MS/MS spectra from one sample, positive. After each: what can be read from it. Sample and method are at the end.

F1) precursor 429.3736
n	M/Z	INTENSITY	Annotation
1	83.083	10
2	163.106	13
3	165.090	90	C10H13O2+
4	172.080	8
5	187.112	8	C13H15O+
6	205.124	20
7	303.233	8	C20H31O2+
8	411.362	8	C29H47O+ (H2O lost)
9	427.305	11
10	429.374	100	C29H49O2+ precursor
-> Tentative composition C29H49O2+. Retention time: 7.0 min.

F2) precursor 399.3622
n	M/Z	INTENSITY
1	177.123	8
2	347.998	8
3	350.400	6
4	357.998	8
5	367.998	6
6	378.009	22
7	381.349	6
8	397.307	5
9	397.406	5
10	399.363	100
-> Tentative composition C28H47O+. A better scan would help confirm this. Retention time: 7.0 min.

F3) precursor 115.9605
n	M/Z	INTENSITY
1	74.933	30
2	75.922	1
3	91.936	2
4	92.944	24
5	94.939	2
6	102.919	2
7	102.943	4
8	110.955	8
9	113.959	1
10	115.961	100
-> Likely inorganic or metal-containing ion. Retention time: 7.5 min.

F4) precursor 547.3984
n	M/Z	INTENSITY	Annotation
1	113.131	5	C8H17+
2	193.009	16
3	298.347	5
4	305.139	100	C17H21O5+
5	306.140	10
6	323.151	25	C17H23O6+
7	324.136	4
-> Tentatively Tris(2-ethylhexyl)trimellitate, CCCCC(CC)COC(=O)c1ccc(C(=O)OCC(CC)CCCC)c(C(=O)OCC(CC)CCCC)c1 or a related isomer (C33H54O6, [M+H]+). A better scan would help confirm this. Retention time: 7.2 min.
Possible structures for C33H54O6 [M+H]+ (probability): Tris(2-ethylhexyl)trimellitate, CCCCC(CC)COC(=O)c1ccc(C(=O)OCC(CC)CCCC)c(C(=O)OCC(CC)CCCC)c1 (34%) | trioctyl benzene-1,2,4-tricarboxylate, CCCCCCCCOC(=O)c1ccc(C(=O)OCCCCCCCC)c(C(=O)OCCCCCCCC)c1 (15%) | CCCCCC(C)COC(=O)c1ccc(C(=O)OCCC(C)CCCC)c(C(=O)OCCCCC(C)CC)c1 (4%) | tris(2-methylheptyl) benzene-1,2,4-tricarboxylate, CCCCCC(C)COC(=O)c1ccc(C(=O)OCC(C)CCCCC)c(C(=O)OCC(C)CCCCC)c1 (4%) | none of these (43%)

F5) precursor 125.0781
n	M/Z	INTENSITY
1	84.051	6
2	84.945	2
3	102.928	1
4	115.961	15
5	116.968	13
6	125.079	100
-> Likely inorganic or metal-containing ion. A better scan would help confirm this. Retention time: 7.5 min.

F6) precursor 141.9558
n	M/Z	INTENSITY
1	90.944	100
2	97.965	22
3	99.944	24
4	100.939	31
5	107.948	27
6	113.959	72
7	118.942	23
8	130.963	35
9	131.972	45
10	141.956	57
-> Likely inorganic or metal-containing ion. Retention time: 7.6 min.

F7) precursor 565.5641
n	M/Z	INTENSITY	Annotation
1	281.295	10	C18H37N2+
2	282.279	73	C18H36NO+
3	283.279	12
4	299.304	11	C18H39N2O+
5	309.323	14	C20H41N2+
6	310.311	48	C20H40NO+
7	311.317	16
8	327.336	10	C20H43N2O+
9	328.334	7
10	565.567	100	C36H73N2O2+ precursor
-> [M+H]+ of C36H72N2O2; probably N-[2-(hexadecanoylamino)ethyl]octadecanamide, CCCCCCCCCCCCCCCCCC(=O)NCCNC(=O)CCCCCCCCCCCCCCC or a near isomer. Retention time: 7.4 min.
Possible structures for C36H72N2O2 [M+H]+ (probability): N-[2-(hexadecanoylamino)ethyl]octadecanamide, CCCCCCCCCCCCCCCCCC(=O)NCCNC(=O)CCCCCCCCCCCCCCC (72%) | none of these (28%)

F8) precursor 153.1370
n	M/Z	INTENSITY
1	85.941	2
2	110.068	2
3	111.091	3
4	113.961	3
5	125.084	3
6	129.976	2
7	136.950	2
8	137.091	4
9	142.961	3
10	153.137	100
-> Tentative composition C9H17N2+. A better scan would help confirm this. Retention time: 7.5 min.

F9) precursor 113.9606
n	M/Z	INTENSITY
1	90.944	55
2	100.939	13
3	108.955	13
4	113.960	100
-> Likely inorganic or metal-containing ion. Retention time: 7.5 min.

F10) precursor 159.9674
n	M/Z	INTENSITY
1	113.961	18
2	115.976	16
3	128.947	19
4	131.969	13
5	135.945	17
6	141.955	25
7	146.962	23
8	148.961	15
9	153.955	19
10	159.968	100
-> Likely inorganic or metal-containing ion. A better scan would help confirm this. Retention time: 7.6 min.

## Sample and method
Organism: Homo sapiens
Acquired on: maXis
Material: skin
Clinical group: healthy
Study: DrugMetabolism
Tags: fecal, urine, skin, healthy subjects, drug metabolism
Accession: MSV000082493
